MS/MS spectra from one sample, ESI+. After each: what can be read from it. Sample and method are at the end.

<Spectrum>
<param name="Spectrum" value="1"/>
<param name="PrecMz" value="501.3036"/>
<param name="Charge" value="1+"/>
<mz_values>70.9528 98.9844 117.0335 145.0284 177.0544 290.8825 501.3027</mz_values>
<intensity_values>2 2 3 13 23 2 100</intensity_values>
<assignment>"" "" "C8H5O+" "C9H5O2+" "C10H9O3+" "" "C24H46NaO9+ (precursor)"</assignment>
</Spectrum>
Tentatively the lipid MGMG 15:0 (C24H46O9, [M+Na]+). Another ion of the same compound would help confirm this. Observed at 458 s.

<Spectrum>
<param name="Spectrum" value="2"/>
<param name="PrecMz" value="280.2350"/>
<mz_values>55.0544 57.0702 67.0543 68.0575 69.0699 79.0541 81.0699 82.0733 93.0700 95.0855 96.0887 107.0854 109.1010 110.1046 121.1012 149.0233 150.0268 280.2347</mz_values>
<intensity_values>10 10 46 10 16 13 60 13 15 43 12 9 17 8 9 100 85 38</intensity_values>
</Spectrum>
Composition C18H31O2+; not identified further. The selected precursor is its M+1 isotope peak. Observed at 458 s.

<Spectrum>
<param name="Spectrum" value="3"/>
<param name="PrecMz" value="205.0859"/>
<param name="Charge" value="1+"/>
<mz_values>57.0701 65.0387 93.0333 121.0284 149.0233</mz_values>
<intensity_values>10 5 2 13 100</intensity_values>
<assignment>"C4H9+" "C5H5+" "" "C7H5O2+ (C5H8O lost)" "C8H5O3+ (C4H8 lost)"</assignment>
</Spectrum>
Likely Monobutyl phthalate, CCCCOC(=O)c1ccccc1C(=O)O (C12H14O4, [M+H-H2O]+). Class: Benzene and substituted derivatives. Observed at 458 s.
Candidates for C12H14O4 [M+H-H2O]+, with the chance of each: Monobutyl phthalate, CCCCOC(=O)c1ccccc1C(=O)O: 0.82; something else: 0.18

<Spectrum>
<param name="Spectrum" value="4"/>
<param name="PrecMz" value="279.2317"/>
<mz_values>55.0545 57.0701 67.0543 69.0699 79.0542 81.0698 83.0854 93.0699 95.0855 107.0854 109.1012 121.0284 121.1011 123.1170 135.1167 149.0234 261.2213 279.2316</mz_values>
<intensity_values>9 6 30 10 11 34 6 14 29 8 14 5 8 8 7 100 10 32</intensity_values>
<assignment>"C4H7+" "C4H9+" "C5H7+" "C5H9+" "C6H7+" "C6H9+" "C6H11+" "C7H9+" "C7H11+" "C8H11+" "C8H13+" "" "C9H13+" "C9H15+" "C10H15+" "" "C18H29O+ (H2O lost)" "C18H31O2+ (precursor)"</assignment>
</Spectrum>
Composition C18H31O2+; not identified further. Class: Fatty Acyls. Observed at 459 s.

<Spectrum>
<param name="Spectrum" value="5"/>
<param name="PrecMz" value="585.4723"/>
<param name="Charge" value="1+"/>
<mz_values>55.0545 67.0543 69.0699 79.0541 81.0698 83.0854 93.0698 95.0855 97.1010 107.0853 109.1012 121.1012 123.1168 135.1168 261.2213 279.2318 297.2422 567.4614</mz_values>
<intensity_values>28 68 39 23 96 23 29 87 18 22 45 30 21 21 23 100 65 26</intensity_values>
<assignment>"C4H7+" "C5H7+" "C5H9+" "C6H7+" "C6H9+" "C6H11+" "C7H9+" "C7H11+" "C7H13+" "C8H11+" "C8H13+" "C9H13+" "C9H15+" "C10H15+" "C18H29O+" "C18H31O2+" "C18H33O3+" "C34H63O6+ (H2O lost)"</assignment>
</Spectrum>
Tentative composition C34H65O7+. Observed at 469 s.

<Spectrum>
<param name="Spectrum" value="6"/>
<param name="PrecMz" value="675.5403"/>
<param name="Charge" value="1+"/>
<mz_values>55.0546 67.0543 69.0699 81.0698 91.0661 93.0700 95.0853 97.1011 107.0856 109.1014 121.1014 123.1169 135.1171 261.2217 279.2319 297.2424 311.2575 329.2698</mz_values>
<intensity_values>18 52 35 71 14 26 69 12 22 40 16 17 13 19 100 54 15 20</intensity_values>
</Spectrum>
Ranked ion formulas (unconfirmed): C38H75O9+ (92% of fragment height). Top candidate: [M+H]+ of C38H74O9. Assuming C38H75O9+: fragment formulas: 311.2575 C19H35O3+, 297.2424 C18H33O3+, 279.2319 C18H31O2+, 261.2217 C18H29O+, 135.1171 C10H15+, 123.1169 C9H15+, 121.1014 C9H13+, 109.1014 C8H13+, 107.0856 C8H11+, 97.1011 C7H13+, 95.0853 C7H11+, 93.0700 C7H9+, 81.0698 C6H9+, 69.0699 C5H9+, 67.0543 C5H7+, 55.0546 C4H7+. Observed at 472 s.

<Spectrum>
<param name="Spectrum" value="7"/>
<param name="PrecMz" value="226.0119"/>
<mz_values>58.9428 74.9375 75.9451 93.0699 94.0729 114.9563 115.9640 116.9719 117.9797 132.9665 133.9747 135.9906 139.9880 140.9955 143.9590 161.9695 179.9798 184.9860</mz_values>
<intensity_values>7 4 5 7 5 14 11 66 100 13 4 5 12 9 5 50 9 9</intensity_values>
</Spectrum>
Reads as inorganic or metal-containing ion. Observed at 476 s.

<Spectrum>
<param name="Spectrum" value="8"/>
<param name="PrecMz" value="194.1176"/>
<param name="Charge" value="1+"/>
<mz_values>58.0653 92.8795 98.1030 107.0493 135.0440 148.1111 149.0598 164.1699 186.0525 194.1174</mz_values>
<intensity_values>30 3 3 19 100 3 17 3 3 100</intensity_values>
<assignment>"C3H8N+" "" "" "C7H7O+ (C4H9NO lost)" "C8H7O2+ (C3H9N lost)" "" "C9H9O2+ (C2H7N lost)" "" "" "C11H16NO2+ (precursor)"</assignment>
</Spectrum>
Tentatively (4-carboxyphenyl)methyl-trimethylazanium, C[N+](C)(C)Cc1ccc(C(=O)O)cc1 (C11H16NO2, [M]+). Observed at 477 s.
Candidates for C11H16NO2 [M]+, with the chance of each: (4-carboxyphenyl)methyl-trimethylazanium, C[N+](C)(C)Cc1ccc(C(=O)O)cc1: 0.56; (3-carboxyphenyl)methyl-trimethylazanium, C[N+](C)(C)Cc1cccc(C(=O)O)c1: 0.06; something else: 0.38

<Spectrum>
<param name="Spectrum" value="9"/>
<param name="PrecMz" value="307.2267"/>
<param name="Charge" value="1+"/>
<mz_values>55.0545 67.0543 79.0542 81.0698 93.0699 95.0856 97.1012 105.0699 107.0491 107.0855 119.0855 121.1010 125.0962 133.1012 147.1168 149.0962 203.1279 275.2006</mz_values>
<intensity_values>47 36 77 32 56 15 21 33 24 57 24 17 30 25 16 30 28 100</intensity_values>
<assignment>"C4H7+" "C5H7+" "C6H7+" "C6H9+" "C7H9+" "C7H11+" "C7H13+" "C8H9+" "C7H7O+" "C8H11+" "C9H11+" "C9H13+" "C8H13O+" "C10H13+" "C11H15+" "C10H13O+" "" "C18H27O2+ (CH4O lost)"</assignment>
</Spectrum>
Tentatively the lipid FA 18:4;O methyl ester (C19H30O3, [M+H]+). Observed at 477 s.

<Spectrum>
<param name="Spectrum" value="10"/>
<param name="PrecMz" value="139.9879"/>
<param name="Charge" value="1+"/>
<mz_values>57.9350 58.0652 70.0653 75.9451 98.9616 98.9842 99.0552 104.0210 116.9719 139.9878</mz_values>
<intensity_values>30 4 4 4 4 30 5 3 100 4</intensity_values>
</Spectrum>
Reads as inorganic or metal-containing ion. Observed at 479 s.

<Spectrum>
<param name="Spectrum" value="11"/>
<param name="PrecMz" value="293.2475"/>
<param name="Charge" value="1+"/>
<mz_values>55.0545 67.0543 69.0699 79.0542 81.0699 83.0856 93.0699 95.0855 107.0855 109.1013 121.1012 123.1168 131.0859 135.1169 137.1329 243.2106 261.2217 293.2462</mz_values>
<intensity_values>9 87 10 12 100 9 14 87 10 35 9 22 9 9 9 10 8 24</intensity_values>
<assignment>"C4H7+" "C5H7+" "C5H9+" "C6H7+" "C6H9+" "C6H11+" "C7H9+" "C7H11+" "C8H11+" "C8H13+" "C9H13+" "C9H15+" "C10H11+" "C10H15+" "C10H17+" "C18H27+ (CH6O2 lost)" "C18H29O+ (CH4O lost)" "C19H33O2+ (precursor)"</assignment>
</Spectrum>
Tentatively the lipid FA 18:3 methyl ester (C19H32O2, [M+H]+). Observed at 485 s.

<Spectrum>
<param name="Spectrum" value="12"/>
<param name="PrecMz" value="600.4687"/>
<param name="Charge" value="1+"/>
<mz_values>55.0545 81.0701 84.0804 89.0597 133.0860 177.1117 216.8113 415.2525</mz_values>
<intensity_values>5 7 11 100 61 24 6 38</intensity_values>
<assignment>"C4H7+" "C6H9+" "" "C4H9O2+" "C6H13O3+" "C8H17O4+" "" "C18H39O10+"</assignment>
</Spectrum>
Likely Polidocanol, CCCCCCCCCCCCOCCOCCOCCOCCOCCOCCOCCOCCOCCO or a close isomer (C30H62O10, [M+NH4]+). Class: Organooxygen compounds. Observed at 487 s.
Candidates for C30H62O10 [M+NH4]+, with the chance of each: Polidocanol, CCCCCCCCCCCCOCCOCCOCCOCCOCCOCCOCCOCCOCCO: 0.71; something else: 0.29

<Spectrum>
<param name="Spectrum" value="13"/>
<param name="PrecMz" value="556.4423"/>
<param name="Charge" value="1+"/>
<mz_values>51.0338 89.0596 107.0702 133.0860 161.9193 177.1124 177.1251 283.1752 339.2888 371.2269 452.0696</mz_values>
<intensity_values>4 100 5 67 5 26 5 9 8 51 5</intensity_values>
<assignment>"" "C4H9O2+" "C4H11O3+" "C6H13O3+" "" "C8H17O4+" "" "C12H27O7+" "" "C16H35O9+" ""</assignment>
</Spectrum>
Likely Octaethylene glycol monododecyl ether, CCCCCCCCCCCCOCCOCCOCCOCCOCCOCCOCCOCCO or a close isomer (C28H58O9, [M+NH4]+). Class: Organooxygen compounds. Observed at 488 s.
Candidates for C28H58O9 [M+NH4]+, with the chance of each: Octaethylene glycol monododecyl ether, CCCCCCCCCCCCOCCOCCOCCOCCOCCOCCOCCOCCO: 0.74; something else: 0.26

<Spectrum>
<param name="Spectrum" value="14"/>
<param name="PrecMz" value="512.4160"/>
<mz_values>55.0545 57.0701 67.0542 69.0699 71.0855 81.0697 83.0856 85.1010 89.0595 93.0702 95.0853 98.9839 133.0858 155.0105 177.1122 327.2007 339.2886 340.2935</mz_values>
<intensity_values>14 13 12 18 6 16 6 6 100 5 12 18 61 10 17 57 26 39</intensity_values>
<assignment>"C4H7+" "C4H9+" "C5H7+" "C5H9+" "C5H11+" "C6H9+" "C6H11+" "C6H13+" "C4H9O2+" "C7H9+" "C7H11+" "" "C6H13O3+" "" "C8H17O4+" "C14H31O8+" "" ""</assignment>
</Spectrum>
Tentatively Dodecylheptaglycol, CCCCCCCCCCCCOCCOCCOCCOCCOCCOCCOCCO or a related isomer (C26H54O8, [M+NH4]+). Observed at 489 s.
Candidates for C26H54O8 [M+NH4]+, with the chance of each: Dodecylheptaglycol, CCCCCCCCCCCCOCCOCCOCCOCCOCCOCCOCCO: 0.39; CCCCCCOCCOCCOCCOCCOCCOCCOCCOCCCCCC: 0.05; CCCCCCCCCCCCC(O)COCCOCCOCCOCCOCCOCCO: 0.03; something else: 0.53

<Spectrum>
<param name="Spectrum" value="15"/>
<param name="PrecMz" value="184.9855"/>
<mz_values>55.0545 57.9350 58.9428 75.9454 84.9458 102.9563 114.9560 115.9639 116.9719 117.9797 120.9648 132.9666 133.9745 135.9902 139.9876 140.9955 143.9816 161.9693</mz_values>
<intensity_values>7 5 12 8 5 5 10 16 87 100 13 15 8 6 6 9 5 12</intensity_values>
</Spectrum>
Reads as inorganic or metal-containing ion. Observed at 495 s.

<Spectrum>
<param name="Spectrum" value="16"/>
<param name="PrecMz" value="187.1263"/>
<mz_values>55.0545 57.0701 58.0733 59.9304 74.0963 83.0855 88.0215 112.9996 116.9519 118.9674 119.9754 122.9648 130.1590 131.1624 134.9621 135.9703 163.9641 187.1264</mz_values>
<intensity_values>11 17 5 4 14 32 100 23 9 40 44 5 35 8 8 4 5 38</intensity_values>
<assignment>"C4H7+" "C4H9+" "" "" "C4H12N+" "C6H11+" "C3H6NS+ (C6H13N lost)" "" "" "" "" "" "" "" "" "" "" "C9H19N2S+ (precursor)"</assignment>
</Spectrum>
Likely 3-cyclohexyl-1,1-dimethylthiourea, CN(C)C(=S)NC1CCCCC1 (C9H18N2S, [M+H]+). Observed at 496 s.
Candidates for C9H18N2S [M+H]+, with the chance of each: 3-cyclohexyl-1,1-dimethylthiourea, CN(C)C(=S)NC1CCCCC1: 0.71; something else: 0.29

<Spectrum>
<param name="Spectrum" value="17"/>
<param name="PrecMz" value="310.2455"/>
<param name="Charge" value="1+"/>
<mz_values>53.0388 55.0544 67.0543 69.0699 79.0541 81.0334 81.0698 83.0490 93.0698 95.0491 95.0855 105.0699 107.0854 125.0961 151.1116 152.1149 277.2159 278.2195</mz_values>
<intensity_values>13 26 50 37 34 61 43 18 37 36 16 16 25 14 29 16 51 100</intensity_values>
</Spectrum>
Composition C19H33O3+; not identified further. The selected precursor is its M+1 isotope peak. Observed at 498 s.

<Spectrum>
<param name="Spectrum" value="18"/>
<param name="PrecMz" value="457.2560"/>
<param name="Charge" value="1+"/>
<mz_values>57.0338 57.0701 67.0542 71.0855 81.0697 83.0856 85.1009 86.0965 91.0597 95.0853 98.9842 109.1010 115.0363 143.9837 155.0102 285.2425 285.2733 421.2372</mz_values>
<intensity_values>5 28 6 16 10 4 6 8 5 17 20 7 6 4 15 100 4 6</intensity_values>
<assignment>"C3H5O+" "C4H9+" "C5H7+" "C5H11+" "C6H9+" "C6H11+" "C6H13+" "" "" "C7H11+" "H4O4P+" "C8H13+" "" "" "C3H8O5P+" "C17H33O3+" "" ""</assignment>
</Spectrum>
Tentatively the lipid LPG 14:0 (C20H41O9P, [M+H]+). Observed at 500 s.

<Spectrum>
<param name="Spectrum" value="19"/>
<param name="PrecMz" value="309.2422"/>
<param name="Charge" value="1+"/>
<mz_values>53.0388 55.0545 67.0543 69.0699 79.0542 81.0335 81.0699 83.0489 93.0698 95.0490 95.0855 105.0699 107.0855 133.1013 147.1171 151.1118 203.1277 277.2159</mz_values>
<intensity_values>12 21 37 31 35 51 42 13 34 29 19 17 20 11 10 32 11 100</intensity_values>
<assignment>"C4H5+" "C4H7+" "C5H7+" "C5H9+" "C6H7+" "C5H5O+" "C6H9+" "C5H7O+" "C7H9+" "C6H7O+" "C7H11+" "C8H9+" "C8H11+" "C10H13+" "C11H15+" "C10H15O+" "" "C18H29O2+ (CH4O lost)"</assignment>
</Spectrum>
Tentatively the lipid FA 18:3;O methyl ester (C19H32O3, [M+H]+). Observed at 502 s.

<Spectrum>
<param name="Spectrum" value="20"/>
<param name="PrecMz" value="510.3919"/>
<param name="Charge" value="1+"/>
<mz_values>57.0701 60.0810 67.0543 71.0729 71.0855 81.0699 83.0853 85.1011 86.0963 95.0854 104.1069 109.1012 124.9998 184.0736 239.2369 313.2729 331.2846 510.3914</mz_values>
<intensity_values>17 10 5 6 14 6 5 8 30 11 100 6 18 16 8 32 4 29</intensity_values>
<assignment>"C4H9+" "C3H10N+" "C5H7+" "" "C5H11+" "C6H9+" "C6H11+" "C6H13+" "C5H12N+" "C7H11+" "C5H14NO+" "C8H13+" "C2H6O4P+" "C5H15NO4P+" "C16H31O+" "C19H37O3+" "" "C26H57NO6P+ (precursor)"</assignment>
</Spectrum>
C26H57NO6P+; most likely C26H56NO6P as [M+H]+. No structure assigned. Class: Glycerophospholipids. Observed at 502 s.

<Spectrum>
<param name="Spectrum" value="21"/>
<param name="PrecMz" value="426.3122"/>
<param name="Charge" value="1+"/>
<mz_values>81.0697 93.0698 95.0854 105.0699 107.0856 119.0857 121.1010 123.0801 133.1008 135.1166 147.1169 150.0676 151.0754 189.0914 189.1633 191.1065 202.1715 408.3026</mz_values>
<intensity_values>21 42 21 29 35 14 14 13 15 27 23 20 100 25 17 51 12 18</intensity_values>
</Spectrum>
Precursor loses H2O to 408.3026. Low-mass fragments fit 147.1169 C11H15+, 135.1166 C10H15+, 133.1008 C10H13+, 123.0801 C8H11O+, 121.1010 C9H13+, 119.0857 C9H11+, 107.0856 C8H11+, 105.0699 C8H9+, 95.0854 C7H11+, 93.0698 C7H9+, 81.0697 C6H9+. Ranked ion formulas (unconfirmed): C24H45NO3P+ (100% of fragment height); C26H40N3O2+ (96% of fragment height). Observed at 504 s.

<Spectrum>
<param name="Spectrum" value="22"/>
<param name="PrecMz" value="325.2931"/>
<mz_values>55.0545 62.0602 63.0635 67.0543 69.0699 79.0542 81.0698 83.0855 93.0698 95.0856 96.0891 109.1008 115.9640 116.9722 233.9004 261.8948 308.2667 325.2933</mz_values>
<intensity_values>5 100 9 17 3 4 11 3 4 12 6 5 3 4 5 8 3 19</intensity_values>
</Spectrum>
Likely the lipid NAE 18:2 (C20H37NO2, [M+H]+). The selected precursor is its M+1 isotope peak. Observed at 504 s.

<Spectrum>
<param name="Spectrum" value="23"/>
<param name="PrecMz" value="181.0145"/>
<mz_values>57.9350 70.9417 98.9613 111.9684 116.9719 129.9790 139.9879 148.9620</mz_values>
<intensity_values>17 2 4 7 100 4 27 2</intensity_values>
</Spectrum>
Reads as inorganic or metal-containing ion. Observed at 504 s.

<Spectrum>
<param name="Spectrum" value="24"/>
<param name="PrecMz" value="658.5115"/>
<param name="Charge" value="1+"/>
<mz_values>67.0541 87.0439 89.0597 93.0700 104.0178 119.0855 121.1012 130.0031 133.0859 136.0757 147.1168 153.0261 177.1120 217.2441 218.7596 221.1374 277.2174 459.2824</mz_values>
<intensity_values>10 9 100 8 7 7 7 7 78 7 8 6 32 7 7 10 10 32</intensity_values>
<assignment>"C5H7+" "C4H7O2+" "C4H9O2+" "C7H9+" "" "C9H11+" "C9H13+" "" "C6H13O3+" "" "C11H15+" "" "C8H17O4+" "" "" "C10H21O5+" "" ""</assignment>
</Spectrum>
C33H72NO11+; most likely C33H68O11 as [M+NH4]+. No structure assigned. Class: Organooxygen compounds. Observed at 505 s.
Candidates for C33H68O11 [M+NH4]+, with the chance of each: C13-Alcohol-10-ethoxylate, CCCCCCCCCCCCCOCCOCCOCCOCCOCCOCCOCCOCCOCCOCCO: 0.22; CCCCCCCCCCCC(C)OCCOCCOCCOCCOCCOCCOCCOCCOCCOCCO: 0.20; CC(C)CCCCCCCCCCOCCOCCOCCOCCOCCOCCOCCOCCOCCOCCO: 0.05; something else: 0.53

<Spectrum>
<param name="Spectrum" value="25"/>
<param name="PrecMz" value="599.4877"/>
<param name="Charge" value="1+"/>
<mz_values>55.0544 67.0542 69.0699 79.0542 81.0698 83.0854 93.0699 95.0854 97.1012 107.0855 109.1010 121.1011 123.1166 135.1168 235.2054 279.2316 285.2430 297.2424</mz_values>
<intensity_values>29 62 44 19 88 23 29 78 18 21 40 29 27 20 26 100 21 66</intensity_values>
<assignment>"C4H7+" "C5H7+" "C5H9+" "C6H7+" "C6H9+" "C6H11+" "C7H9+" "C7H11+" "C7H13+" "C8H11+" "C8H13+" "C9H13+" "C9H15+" "C10H15+" "C16H27O+" "C18H31O2+" "C17H33O3+" "C18H33O3+"</assignment>
</Spectrum>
Tentative composition C35H67O7+. Observed at 506 s.

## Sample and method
Sample origin: Mus musculus
Instrument: Q Exactive
Study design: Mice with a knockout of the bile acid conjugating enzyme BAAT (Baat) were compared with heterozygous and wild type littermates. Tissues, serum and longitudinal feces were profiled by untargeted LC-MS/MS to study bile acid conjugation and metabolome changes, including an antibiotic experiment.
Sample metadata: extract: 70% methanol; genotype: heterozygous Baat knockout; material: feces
Data set: BAAT knockout mouse metabolome
